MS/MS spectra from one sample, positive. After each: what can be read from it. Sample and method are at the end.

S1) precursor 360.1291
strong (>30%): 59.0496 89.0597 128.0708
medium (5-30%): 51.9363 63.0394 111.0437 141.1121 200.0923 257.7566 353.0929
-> Formula candidates: C15H22NO9+ 0.82. Under C15H22NO9+: peaks explained: 200.0923 C9H14NO4+, 111.0437 C6H7O2+, 89.0597 C4H9O2+, 59.0496 C3H7O+. Eluted at 55 s.

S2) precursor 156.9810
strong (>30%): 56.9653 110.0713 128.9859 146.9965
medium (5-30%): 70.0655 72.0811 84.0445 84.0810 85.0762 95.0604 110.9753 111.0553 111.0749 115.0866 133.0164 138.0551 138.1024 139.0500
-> Losses from the precursor: CO to 128.9859, CH2O2 to 110.9753. Eluted at 23 s.

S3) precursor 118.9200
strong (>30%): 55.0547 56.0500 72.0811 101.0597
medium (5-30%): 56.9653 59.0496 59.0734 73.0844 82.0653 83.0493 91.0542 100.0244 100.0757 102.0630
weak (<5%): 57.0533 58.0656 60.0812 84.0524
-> Not annotated. Eluted at 15 s.

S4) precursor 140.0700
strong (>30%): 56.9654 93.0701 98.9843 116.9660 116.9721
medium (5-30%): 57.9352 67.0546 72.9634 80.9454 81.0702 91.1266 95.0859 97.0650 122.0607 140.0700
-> Losses from the precursor: H2O to 122.0607, HNCO to 97.0650. Small ions: 122.0607 C7H8NO+, 97.0650 C6H9O+, 93.0701 C7H9+, 81.0702 C6H9+, 67.0546 C5H7+. Eluted at 212 s.

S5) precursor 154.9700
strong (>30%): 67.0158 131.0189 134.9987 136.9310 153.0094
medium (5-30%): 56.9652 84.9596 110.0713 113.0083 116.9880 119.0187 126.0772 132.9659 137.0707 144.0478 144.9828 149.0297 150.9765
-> No annotation. Eluted at 14 s.

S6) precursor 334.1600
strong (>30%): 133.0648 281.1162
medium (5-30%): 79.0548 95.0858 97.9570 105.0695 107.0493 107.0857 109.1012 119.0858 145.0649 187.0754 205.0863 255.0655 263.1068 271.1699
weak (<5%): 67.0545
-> Small ions: 119.0858 C9H11+, 109.1012 C8H13+, 107.0857 C8H11+, 107.0493 C7H7O+, 105.0695 C8H9+, 95.0858 C7H11+, 79.0548 C6H7+. Eluted at 196 s.

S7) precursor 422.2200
strong (>30%): 126.0221 [C2H8NO3S+]
medium (5-30%): 66.9236 78.8756 79.0546 [C6H7+] 81.0704 [C6H9+] 84.0809 [C5H10N+] 95.0856 [C7H11+] 187.1476 [C14H19+]
-> Best ion formula, uncertain: C19H36NO7S+. Eluted at 209 s.

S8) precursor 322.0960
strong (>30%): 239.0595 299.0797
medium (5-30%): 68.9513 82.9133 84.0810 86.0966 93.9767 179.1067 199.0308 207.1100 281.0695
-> Small ions: 86.0966 C5H12N+, 84.0810 C5H10N+. Eluted at 166 s.

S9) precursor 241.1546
strong (>30%): 241.1548 [C12H21N2O3+ precursor]
medium (5-30%): 70.0654 [C4H8N+] 84.0810 [C5H10N+] 109.0762 [C6H9N2+]
weak (<5%): 72.0810 [C4H10N+] 82.0652 [C5H8N+] 84.0445 [C4H6NO+] 98.0964 [C6H12N+] 140.0343 [C6H6NO3+] 152.0701 [C8H10NO2+ (loss of C4H11NO)] 155.0816 [C7H11N2O2+ (loss of C5H10O)] 172.0716 181.0971 [C9H13N2O2+ (loss of C3H8O)] 195.1129 [C10H15N2O2+ (loss of C2H6O)] 196.0943 196.1099 [C11H16O3+•] 199.1074 [C9H15N2O3+ (loss of C3H6)] 223.1074
-> Best ion formula, uncertain: C12H21N2O3+. Eluted at 24 s.

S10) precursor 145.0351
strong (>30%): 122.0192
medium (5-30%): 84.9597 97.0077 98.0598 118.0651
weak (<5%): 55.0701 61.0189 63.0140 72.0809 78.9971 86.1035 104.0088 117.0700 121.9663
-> Not annotated. Eluted at 59 s.

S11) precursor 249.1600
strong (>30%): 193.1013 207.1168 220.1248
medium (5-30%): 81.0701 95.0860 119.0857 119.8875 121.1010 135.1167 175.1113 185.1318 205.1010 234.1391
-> Small ions: 135.1167 C10H15+, 121.1010 C9H13+, 119.0857 C9H11+, 95.0860 C7H11+, 81.0701 C6H9+. Eluted at 239 s.

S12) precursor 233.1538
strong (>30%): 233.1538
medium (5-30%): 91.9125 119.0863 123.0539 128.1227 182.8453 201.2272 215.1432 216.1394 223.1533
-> Ion formula C15H21O2+; adduct and structure open. Eluted at 181 s.

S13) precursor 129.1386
strong (>30%): 84.0445 84.0809 [C5H10N+ (loss of C2H7N)] 112.1120 [C7H14N+ (loss of NH3)] 129.1386 [C7H17N2+ precursor]
medium (5-30%): 55.9349 56.9653 58.0656 [C3H8N+ (loss of C4H9N)] 72.0810 [C4H10N+ (loss of C3H7N)]
weak (<5%): 56.0499 70.0655 83.0492 88.9685 97.0076 101.0251 102.0218 106.0038 107.0010 119.0364
-> Ion C7H17N2+, likely [M+H]+ of C7H16N2; structure open. Eluted at 25 s.
Ranked candidates for C7H16N2 [M+H]+: 3-pyrrolidin-1-ylpropan-1-amine, NCCCN1CCCC1: 0.28; 3-(butylideneamino)propan-1-amine, CCCC=NCCCN: 0.04; not listed: 0.68

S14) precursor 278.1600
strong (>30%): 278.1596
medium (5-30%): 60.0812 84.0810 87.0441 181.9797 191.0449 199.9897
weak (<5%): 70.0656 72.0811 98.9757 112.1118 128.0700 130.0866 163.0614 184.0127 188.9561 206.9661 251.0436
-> Small ions: 130.0866 C6H12NO2+, 112.1118 C7H14N+, 87.0441 C4H7O2+, 84.0810 C5H10N+, 72.0811 C4H10N+, 70.0656 C4H8N+, 60.0812 C3H10N+. Eluted at 19 s.

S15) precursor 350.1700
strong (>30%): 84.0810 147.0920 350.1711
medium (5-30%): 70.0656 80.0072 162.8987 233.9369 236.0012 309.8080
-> Losses from the precursor: C8H13NO5 to 147.0920. Small ions: 147.0920 C9H11N2+, 84.0810 C5H10N+, 70.0656 C4H8N+. Eluted at 135 s.

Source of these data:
Sample origin: Mus musculus
Instrument: Q Exactive
Treatment: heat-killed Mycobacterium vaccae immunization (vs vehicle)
Social defeat: SHC
Setting: chronic disruption of rhythms
Time: day -1
Method: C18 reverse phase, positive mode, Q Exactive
Strain: C57BL/6N
Latitude and longitude as deposited: 40.10 N, 107.25 W
Material: feces
Study: ONR Primary - Stool
Repository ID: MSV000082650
